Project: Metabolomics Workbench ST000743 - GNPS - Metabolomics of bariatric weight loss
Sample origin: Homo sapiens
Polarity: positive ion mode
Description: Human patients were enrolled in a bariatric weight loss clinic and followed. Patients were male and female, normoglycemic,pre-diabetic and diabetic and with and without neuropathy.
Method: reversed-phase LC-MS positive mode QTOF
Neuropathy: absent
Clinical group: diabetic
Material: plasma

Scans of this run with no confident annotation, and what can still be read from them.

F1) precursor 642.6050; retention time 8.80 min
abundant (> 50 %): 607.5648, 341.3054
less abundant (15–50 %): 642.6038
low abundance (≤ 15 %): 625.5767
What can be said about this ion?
Ion formula probably C39H80NO5+.
Peak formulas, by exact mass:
- 642.6038 C39H80NO5+ (precursor)
- 625.5767 C39H77O5+ loss of NH3
- 607.5648 C39H75O4+ loss of H2O + NH3
- 341.3054 C21H41O3+

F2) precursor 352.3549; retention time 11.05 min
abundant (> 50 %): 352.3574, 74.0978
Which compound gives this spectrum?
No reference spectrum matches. Formula candidates: C23H46NO+ 0.43. Small ions: 74.0978 C4H12N+.

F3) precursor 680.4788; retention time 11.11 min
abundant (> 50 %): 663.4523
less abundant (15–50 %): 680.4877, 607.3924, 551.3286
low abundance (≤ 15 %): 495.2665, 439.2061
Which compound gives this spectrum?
[M+NH4]+ of C42H63O4P; probably Tris(2,4-di-tert-butylphenyl)phosphate, CC(C)(C)c1ccc(OP(=O)(Oc2ccc(C(C)(C)C)cc2C(C)(C)C)Oc2ccc(C(C)(C)C)cc2C(C)(C)C)c(C(C)(C)C)c1 or a near isomer. Likely class: Organic phosphoric acids and derivatives.
Peak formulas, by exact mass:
- 680.4877 C42H67NO4P+ (precursor)
- 663.4523 C42H64O4P+ loss of NH3
- 607.3924 C38H56O4P+ loss of C4H11N
- 551.3286 C34H48O4P+
- 495.2665 C30H40O4P+
Ranked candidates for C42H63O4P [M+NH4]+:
- Tris(2,4-di-tert-butylphenyl)phosphate, CC(C)(C)c1ccc(OP(=O)(Oc2ccc(C(C)(C)C)cc2C(C)(C)C)Oc2ccc(C(C)(C)C)cc2C(C)(C)C)c(C(C)(C)C)c1, p=0.36
- tris(3,5-ditert-butylphenyl) phosphate, CC(C)(C)c1cc(OP(=O)(Oc2cc(C(C)(C)C)cc(C(C)(C)C)c2)Oc2cc(C(C)(C)C)cc(C(C)(C)C)c2)cc(C(C)(C)C)c1, p=0.04
- something else, p=0.60

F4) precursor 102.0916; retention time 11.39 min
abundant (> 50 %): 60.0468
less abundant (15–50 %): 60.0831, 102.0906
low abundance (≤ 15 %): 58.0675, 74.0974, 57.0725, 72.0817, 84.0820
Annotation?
Ion formula probably C5H12NO+.

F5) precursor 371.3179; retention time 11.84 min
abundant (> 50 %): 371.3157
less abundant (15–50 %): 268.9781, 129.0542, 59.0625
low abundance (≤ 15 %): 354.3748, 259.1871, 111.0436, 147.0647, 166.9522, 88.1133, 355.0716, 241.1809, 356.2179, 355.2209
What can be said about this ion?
Ion formula probably C22H43O4+. This spectrum alone may not be enough to confirm it.

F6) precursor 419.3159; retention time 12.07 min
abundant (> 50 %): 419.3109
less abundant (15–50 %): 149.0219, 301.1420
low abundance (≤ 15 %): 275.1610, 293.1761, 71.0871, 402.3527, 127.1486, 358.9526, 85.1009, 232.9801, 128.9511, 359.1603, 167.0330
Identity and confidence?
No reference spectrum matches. Formula: undetermined. Small ions: 127.1486 C9H19+, 85.1009 C6H13+, 71.0871 C5H11+.

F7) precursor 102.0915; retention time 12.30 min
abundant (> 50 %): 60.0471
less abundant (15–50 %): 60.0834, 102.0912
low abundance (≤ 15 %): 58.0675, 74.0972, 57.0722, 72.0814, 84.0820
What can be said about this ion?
Ion formula probably C5H12NO+.

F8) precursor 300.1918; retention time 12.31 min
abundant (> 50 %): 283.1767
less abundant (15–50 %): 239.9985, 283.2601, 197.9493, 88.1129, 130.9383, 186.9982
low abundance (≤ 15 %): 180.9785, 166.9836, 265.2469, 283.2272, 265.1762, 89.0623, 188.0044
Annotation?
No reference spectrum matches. Formula: undetermined. Small ions: 88.1129 C5H14N+.

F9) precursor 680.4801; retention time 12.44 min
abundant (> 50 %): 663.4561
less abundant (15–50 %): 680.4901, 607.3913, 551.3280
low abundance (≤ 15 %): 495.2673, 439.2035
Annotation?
[M+NH4]+ of C42H63O4P; probably Tris(2,4-di-tert-butylphenyl)phosphate, CC(C)(C)c1ccc(OP(=O)(Oc2ccc(C(C)(C)C)cc2C(C)(C)C)Oc2ccc(C(C)(C)C)cc2C(C)(C)C)c(C(C)(C)C)c1 or a near isomer.
Peak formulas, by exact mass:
- 663.4561 C42H64O4P+ loss of NH3
- 607.3913 C38H56O4P+ loss of C4H11N
- 551.3280 C34H48O4P+
- 495.2673 C30H40O4P+
Ranked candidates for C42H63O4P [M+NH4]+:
- Tris(2,4-di-tert-butylphenyl)phosphate, CC(C)(C)c1ccc(OP(=O)(Oc2ccc(C(C)(C)C)cc2C(C)(C)C)Oc2ccc(C(C)(C)C)cc2C(C)(C)C)c(C(C)(C)C)c1, p=0.36
- tris(3,5-ditert-butylphenyl) phosphate, CC(C)(C)c1cc(OP(=O)(Oc2cc(C(C)(C)C)cc(C(C)(C)C)c2)Oc2cc(C(C)(C)C)cc(C(C)(C)C)c2)cc(C(C)(C)C)c1, p=0.04
- something else, p=0.60

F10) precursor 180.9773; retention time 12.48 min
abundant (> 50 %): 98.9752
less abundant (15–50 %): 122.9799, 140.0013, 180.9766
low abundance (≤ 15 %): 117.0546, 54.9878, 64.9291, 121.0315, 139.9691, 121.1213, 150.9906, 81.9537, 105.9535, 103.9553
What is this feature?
Reads as inorganic or metal-containing ion.
